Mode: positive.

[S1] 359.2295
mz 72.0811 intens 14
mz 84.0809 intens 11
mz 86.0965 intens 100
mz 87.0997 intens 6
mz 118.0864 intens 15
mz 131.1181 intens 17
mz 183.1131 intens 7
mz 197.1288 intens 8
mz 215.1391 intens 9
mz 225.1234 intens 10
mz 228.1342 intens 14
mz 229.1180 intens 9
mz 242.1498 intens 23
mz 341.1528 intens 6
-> Assigned ions: 242.1498 C11H20N3O3+, 86.0965 C5H12N+. [M+H]+ of C16H30N4O5; a weak lead is Ile-Gln-Val, CCC(C)C(N)C(=O)NC(CCC(N)=O)C(=O)NC(C(=O)O)C(C)C or something close to it. Likely class: Carboxylic acids and derivatives. Observed at 113 s.
Possible structures for C16H30N4O5 [M+H]+ (probability): Ile-Gln-Val, CCC(C)C(N)C(=O)NC(CCC(N)=O)C(=O)NC(C(=O)O)C(C)C, p=38% | Leu-Gln-Val, CC(C)CC(N)C(=O)NC(CCC(N)=O)C(=O)NC(C(=O)O)C(C)C, p=11% | none of these, p=51%

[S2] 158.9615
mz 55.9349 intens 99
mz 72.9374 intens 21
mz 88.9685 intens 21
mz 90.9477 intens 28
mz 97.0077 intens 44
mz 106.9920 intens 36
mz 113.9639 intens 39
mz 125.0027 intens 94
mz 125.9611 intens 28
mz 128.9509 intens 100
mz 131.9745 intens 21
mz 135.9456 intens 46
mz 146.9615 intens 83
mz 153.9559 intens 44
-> Likely inorganic or metal-containing ion. Observed at 103 s.

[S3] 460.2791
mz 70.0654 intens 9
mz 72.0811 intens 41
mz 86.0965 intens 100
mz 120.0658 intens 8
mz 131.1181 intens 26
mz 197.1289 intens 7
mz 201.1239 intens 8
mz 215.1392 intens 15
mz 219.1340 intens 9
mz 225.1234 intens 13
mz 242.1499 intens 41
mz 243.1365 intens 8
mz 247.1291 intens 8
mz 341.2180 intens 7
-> C20H38N5O7+; most likely C20H37N5O7 as [M+H]+. No structure assigned. This scan alone may not settle the call. Observed at 100 s.

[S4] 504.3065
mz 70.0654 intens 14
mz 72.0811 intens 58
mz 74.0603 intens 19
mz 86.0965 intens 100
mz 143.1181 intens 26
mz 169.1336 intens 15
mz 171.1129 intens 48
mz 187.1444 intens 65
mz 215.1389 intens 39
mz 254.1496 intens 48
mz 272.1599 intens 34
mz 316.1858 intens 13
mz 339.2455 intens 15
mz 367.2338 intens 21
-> C22H42N5O8+; most likely C22H41N5O8 as [M+H]+. No structure assigned. This scan alone may not settle the call. Observed at 97 s.

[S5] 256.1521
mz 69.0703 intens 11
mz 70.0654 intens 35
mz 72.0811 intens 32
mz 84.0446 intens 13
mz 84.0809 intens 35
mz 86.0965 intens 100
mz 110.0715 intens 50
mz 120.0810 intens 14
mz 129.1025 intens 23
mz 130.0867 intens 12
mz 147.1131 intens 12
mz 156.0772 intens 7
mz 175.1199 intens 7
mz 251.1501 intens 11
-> C11H23NNaO4+; most likely C11H23NO4 as [M+Na]+. No structure assigned. This ion alone may not settle the call. Observed at 111 s.

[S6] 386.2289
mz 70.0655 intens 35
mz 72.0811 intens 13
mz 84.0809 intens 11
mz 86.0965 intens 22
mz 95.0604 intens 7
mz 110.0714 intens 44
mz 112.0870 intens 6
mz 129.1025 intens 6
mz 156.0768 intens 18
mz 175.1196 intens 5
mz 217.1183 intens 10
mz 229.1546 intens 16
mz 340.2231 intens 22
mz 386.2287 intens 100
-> Precursor loses CH2O2 to 340.2231. Fragment formulas: 340.2231 C17H30N3O4+, 229.1546 C11H21N2O3+, 156.0768 C6H10N3O2+, 110.0714 C5H8N3+, 86.0965 C5H12N+, 70.0655 C4H8N+. C18H32N3O6+; most likely C18H31N3O6 as [M+H]+. No structure assigned. Observed at 100 s.

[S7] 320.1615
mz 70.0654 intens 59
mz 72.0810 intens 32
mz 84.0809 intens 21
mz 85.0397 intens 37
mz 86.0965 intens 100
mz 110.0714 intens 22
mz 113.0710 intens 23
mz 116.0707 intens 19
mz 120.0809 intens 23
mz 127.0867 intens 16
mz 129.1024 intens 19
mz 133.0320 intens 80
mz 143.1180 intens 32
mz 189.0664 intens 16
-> Tentative composition C13H26N3O4S+. Observed at 118 s.

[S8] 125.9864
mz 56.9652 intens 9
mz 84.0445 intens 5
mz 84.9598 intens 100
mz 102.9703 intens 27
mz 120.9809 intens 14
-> Probably not a sample metabolite as such: calcium adduct ion, CaC3H4NO2+. Observed at 119 s.

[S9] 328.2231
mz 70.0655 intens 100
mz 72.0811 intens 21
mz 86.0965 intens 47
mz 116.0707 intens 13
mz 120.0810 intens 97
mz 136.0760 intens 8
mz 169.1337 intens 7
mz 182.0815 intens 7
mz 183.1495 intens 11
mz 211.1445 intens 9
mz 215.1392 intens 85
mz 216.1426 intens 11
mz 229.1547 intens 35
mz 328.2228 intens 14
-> Fragment formulas: 120.0810 C8H10N+, 70.0655 C4H8N+. C16H30N3O4+; most likely C16H29N3O4 as [M+H]+. No structure assigned. Likely class: Carboxylic acids and derivatives. Observed at 113 s.
Possible structures for C16H29N3O4 [M+H]+ (probability): Ile-Val-Pro, CCC(C)C(N)C(=O)NC(C(=O)N1CCCC1C(=O)O)C(C)C, p=9% | Ile-Pro-Val, CCC(C)C(N)C(=O)N1CCCC1C(=O)NC(C(=O)O)C(C)C, p=7% | Val-Ile-Pro, CCC(C)C(NC(=O)C(N)C(C)C)C(=O)N1CCCC1C(=O)O, p=3% | none of these, p=81%

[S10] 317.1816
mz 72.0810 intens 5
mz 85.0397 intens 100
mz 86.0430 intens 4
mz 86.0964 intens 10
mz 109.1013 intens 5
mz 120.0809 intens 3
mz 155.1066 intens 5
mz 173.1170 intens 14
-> Tentative composition C13H25N4O5+. This spectrum alone may not be enough to confirm it. Observed at 118 s.
Possible structures for C13H24N4O5 [M+H]+ (probability): Ala-Asn-Leu, CC(C)CC(NC(=O)C(CC(N)=O)NC(=O)C(C)N)C(=O)O, p=8% | Ala-Asn-Ile, CCC(C)C(NC(=O)C(CC(N)=O)NC(=O)C(C)N)C(=O)O, p=4% | none of these, p=88%

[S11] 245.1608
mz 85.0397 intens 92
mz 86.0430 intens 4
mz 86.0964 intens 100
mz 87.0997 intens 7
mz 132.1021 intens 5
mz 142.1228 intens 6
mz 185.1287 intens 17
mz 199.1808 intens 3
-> Formula candidates: C10H21N4O3+ 0.61. The first would be C10H20N4O3 as [M+H]+. Under C10H21N4O3+: assigned ions: 185.1287 C9H17N2O2+, 142.1228 C8H16NO+, 132.1021 C6H14NO2+, 86.0964 C5H12N+, 85.0397 C3H5N2O+. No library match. Observed at 106 s.

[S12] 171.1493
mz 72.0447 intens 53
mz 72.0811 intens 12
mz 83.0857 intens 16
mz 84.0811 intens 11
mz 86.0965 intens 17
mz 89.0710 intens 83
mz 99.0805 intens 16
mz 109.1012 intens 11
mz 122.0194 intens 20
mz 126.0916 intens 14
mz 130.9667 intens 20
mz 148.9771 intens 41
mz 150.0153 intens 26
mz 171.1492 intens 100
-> Precursor loses C2H7N to 126.0916. Main product ions: 89.0710 C3H9N2O+, 86.0965 C5H12N+, 72.0447 C3H6NO+. [M+H]+ of C9H18N2O; best candidate, uncertain: 3-Cyclohexyl-1,1-dimethylurea, CN(C)C(=O)NC1CCCCC1. Observed at 98 s.
Possible structures for C9H18N2O [M+H]+ (probability): 3-Cyclohexyl-1,1-dimethylurea, CN(C)C(=O)NC1CCCCC1, p=59% | none of these, p=41%

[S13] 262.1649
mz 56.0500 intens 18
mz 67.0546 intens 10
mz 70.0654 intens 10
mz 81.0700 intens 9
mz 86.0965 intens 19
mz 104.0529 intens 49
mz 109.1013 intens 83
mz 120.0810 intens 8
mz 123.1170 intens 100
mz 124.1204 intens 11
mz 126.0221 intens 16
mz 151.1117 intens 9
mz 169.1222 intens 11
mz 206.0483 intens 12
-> Ion formula C12H24NO5+; adduct and structure open. This scan alone may not settle the call. Observed at 97 s.

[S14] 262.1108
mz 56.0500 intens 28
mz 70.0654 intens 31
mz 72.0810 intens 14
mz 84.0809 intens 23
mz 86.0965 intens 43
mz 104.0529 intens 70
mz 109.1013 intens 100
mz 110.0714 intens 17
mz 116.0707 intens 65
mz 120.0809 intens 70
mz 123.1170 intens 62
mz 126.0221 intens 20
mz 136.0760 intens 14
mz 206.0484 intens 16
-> Precursor loses C4H8 to 206.0484. Ion formula C11H20NO4S+; adduct and structure open. This scan alone may not settle the call. Observed at 100 s.

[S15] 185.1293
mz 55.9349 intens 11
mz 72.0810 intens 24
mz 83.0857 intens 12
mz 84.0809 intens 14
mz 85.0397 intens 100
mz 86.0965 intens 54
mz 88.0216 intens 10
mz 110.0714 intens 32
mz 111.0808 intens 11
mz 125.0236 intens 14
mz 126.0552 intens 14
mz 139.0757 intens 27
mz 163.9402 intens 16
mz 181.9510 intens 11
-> Precursor loses C3H9N to 126.0552. Tentative composition C9H17N2O2+. This scan alone may not settle the call. Observed at 105 s.

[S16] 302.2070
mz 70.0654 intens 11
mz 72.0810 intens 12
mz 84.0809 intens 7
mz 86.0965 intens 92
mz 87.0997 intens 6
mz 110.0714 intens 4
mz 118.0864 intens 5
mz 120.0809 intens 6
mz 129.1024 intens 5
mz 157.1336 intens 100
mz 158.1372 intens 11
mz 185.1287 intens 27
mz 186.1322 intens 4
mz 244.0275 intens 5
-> Main product ions: 185.1287 C9H17N2O2+, 157.1336 C8H17N2O+, 86.0965 C5H12N+. [M+H]+ of C14H27N3O4; a weak lead is Ala-Ile-Val, CCC(C)C(NC(=O)C(C)N)C(=O)NC(C(=O)O)C(C)C or something close to it. Observed at 104 s.
Possible structures for C14H27N3O4 [M+H]+ (probability): Ala-Ile-Val, CCC(C)C(NC(=O)C(C)N)C(=O)NC(C(=O)O)C(C)C, p=56% | Ala-Leu-Val, CC(C)CC(NC(=O)C(C)N)C(=O)NC(C(=O)O)C(C)C, p=6% | none of these, p=38%

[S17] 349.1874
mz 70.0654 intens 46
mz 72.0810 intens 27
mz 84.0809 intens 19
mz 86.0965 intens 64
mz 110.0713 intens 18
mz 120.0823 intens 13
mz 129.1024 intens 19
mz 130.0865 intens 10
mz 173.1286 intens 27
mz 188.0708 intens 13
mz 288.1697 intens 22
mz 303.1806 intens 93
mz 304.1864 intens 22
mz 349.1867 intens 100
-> Precursor loses CH2O2 to 303.1806. Tentative composition C17H25N4O4+. This ion alone may not settle the call. Observed at 108 s.

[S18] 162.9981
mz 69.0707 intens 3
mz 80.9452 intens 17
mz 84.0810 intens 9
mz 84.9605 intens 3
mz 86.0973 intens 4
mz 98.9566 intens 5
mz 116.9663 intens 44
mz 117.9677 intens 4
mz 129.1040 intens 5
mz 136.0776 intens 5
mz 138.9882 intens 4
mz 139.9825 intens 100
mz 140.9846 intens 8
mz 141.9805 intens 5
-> Likely inorganic or metal-containing ion. Observed at 109 s.

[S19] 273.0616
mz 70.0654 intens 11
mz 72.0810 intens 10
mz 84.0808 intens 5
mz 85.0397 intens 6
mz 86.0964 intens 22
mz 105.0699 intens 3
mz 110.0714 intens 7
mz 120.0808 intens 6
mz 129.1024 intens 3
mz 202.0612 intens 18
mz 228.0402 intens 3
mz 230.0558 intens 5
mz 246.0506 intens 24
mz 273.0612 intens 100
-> Likely metal adduct ion. Observed at 121 s.

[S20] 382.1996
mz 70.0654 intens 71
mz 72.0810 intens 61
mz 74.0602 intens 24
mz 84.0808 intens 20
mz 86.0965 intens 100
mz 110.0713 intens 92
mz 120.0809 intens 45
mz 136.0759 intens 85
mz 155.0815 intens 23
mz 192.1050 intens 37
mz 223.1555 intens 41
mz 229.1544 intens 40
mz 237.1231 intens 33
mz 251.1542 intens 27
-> Peaks explained: 110.0713 C5H8N3+, 86.0965 C5H12N+. [M+H]+ of C18H27N3O6; a weak lead is Tyr-Thr-Val, CC(C)C(NC(=O)C(NC(=O)C(N)Cc1ccc(O)cc1)C(C)O)C(=O)O or something close to it. Observed at 107 s.
Possible structures for C18H27N3O6 [M+H]+ (probability): Tyr-Thr-Val, CC(C)C(NC(=O)C(NC(=O)C(N)Cc1ccc(O)cc1)C(C)O)C(=O)O, p=41% | none of these, p=59%

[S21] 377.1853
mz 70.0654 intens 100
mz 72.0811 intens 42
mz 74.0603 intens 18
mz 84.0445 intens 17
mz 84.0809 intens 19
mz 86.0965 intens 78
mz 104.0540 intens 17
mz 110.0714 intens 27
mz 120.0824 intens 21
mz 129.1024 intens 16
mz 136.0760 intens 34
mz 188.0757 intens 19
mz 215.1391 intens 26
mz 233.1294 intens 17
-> [M+H]+ of C15H28N4O5S; a weak lead is Ile-Asn-Met, CCC(C)C(N)C(=O)NC(CC(N)=O)C(=O)NC(CCSC)C(=O)O or something close to it. Likely class: Polypeptides. This scan alone may not settle the call. Observed at 109 s.

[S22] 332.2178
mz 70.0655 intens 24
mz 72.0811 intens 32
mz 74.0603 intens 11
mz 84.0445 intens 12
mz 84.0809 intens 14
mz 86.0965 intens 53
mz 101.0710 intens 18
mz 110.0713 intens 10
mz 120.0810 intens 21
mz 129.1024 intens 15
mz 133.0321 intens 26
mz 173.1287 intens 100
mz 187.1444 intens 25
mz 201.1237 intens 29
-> Fragments: 173.1287 C8H17N2O2+, 86.0965 C5H12N+. C15H30N3O5+; most likely C15H29N3O5 as [M+H]+. No structure assigned. Observed at 112 s.
Possible structures for C15H29N3O5 [M+H]+ (probability): Thr-Val-Leu, CC(C)CC(NC(=O)C(NC(=O)C(N)C(C)O)C(C)C)C(=O)O, p=20% | Thr-Val-Ile, CCC(C)C(NC(=O)C(NC(=O)C(N)C(C)O)C(C)C)C(=O)O, p=14% | none of these, p=66%

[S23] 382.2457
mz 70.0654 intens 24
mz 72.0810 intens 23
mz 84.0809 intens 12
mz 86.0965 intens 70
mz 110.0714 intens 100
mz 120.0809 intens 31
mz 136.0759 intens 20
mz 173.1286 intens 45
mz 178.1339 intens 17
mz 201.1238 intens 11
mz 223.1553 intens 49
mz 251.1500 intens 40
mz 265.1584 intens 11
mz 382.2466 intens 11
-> Main product ions: 251.1500 C12H19N4O2+, 223.1553 C11H19N4O+, 173.1286 C8H17N2O2+, 120.0809 C8H10N+, 110.0714 C5H8N3+, 86.0965 C5H12N+. [M+H]+ of C18H31N5O4; a weak lead is CCC(C)C(NC(=O)C(Cc1cnc[nH]1)NC(=O)C(N)CC(C)C)C(=O)O or something close to it. Observed at 116 s.

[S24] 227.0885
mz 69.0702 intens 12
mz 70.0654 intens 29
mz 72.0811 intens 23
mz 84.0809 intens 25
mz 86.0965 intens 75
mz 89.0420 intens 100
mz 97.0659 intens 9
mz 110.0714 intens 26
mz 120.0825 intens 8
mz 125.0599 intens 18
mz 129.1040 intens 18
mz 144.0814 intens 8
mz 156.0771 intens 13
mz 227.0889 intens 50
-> Fragments with one fitting formula: 97.0659 C6H9O+, 84.0809 C5H10N+, 69.0702 C5H9+. Commonly read as 84.0809 (lysine or pipecolate immonium), though other structures fit. Formula candidates: C7H19N2O2S2+ 0.21. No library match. Observed at 111 s.

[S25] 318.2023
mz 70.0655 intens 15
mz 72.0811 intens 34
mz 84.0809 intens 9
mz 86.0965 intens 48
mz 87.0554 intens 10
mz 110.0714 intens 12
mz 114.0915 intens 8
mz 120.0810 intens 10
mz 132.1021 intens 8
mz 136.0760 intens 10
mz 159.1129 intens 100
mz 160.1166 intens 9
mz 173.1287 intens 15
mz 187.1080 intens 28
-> Peaks explained: 159.1129 C7H15N2O2+, 86.0965 C5H12N+. [M+H]+ of C14H27N3O5; a weak lead is Ser-Val-Leu, CC(C)CC(NC(=O)C(NC(=O)C(N)CO)C(C)C)C(=O)O or something close to it. Likely class: Carboxylic acids and derivatives. Observed at 106 s.
Possible structures for C14H27N3O5 [M+H]+ (probability): Ser-Val-Ile, CCC(C)C(NC(=O)C(NC(=O)C(N)CO)C(C)C)C(=O)O, p=20% | Ser-Val-Leu, CC(C)CC(NC(=O)C(NC(=O)C(N)CO)C(C)C)C(=O)O, p=15% | Ser-Leu-Val, CC(C)CC(NC(=O)C(N)CO)C(=O)NC(C(=O)O)C(C)C, p=7% | none of these, p=58%

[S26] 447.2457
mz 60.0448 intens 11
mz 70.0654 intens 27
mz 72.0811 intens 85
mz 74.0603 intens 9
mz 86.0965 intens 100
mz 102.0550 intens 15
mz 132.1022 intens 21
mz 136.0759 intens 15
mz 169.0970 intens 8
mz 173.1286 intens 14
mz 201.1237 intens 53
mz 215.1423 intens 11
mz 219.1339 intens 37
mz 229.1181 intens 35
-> C19H35N4O8+; most likely C19H34N4O8 as [M+H]+. No structure assigned. This scan alone may not settle the call. Observed at 107 s.

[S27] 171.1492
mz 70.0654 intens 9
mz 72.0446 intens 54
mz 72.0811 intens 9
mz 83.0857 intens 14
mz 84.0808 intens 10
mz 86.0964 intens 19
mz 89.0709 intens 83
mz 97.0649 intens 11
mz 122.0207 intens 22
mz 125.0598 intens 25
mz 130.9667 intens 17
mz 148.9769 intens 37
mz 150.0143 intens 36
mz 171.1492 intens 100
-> Fragments: 89.0709 C3H9N2O+, 86.0964 C5H12N+, 72.0446 C3H6NO+. [M+H]+ of C9H18N2O; best candidate, uncertain: 3-Cyclohexyl-1,1-dimethylurea, CN(C)C(=O)NC1CCCCC1. Observed at 120 s.
Possible structures for C9H18N2O [M+H]+ (probability): 3-Cyclohexyl-1,1-dimethylurea, CN(C)C(=O)NC1CCCCC1, p=60% | none of these, p=40%

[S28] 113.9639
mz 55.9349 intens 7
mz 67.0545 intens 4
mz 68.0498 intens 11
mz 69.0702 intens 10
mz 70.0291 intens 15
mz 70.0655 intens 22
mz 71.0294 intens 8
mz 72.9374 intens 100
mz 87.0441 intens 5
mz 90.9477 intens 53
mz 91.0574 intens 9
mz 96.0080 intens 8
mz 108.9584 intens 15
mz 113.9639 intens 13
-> Probably not a sample metabolite as such: iron adduct ion, FeC2H4NO+. Observed at 111 s.

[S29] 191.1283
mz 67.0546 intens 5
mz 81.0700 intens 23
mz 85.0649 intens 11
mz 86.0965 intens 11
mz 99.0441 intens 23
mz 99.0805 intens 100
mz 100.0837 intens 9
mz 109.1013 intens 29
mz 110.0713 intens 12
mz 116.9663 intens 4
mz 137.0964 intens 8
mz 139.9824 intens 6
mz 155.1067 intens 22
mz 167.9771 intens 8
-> Precursor loses 2 H2O to 155.1067. Fragments with one fitting formula: 86.0965 C5H12N+. No formula scored well. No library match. Observed at 116 s.

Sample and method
Sample origin: Mus musculus
Mass spectrometer: Q-Exactive
Preparation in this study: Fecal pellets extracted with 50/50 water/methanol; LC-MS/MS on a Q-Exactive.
This injection: treatment: room air control; setting: On counter; genotype: LDLR knockout; medium: high-fat diet; latitude and longitude as deposited: 32.84 N, 117.26 W; time: collection 4; material: feces; cage: 7; extract: 50/50 water/methanol; dose: 6 weeks
Data set: Mouse Fecal Metabolites
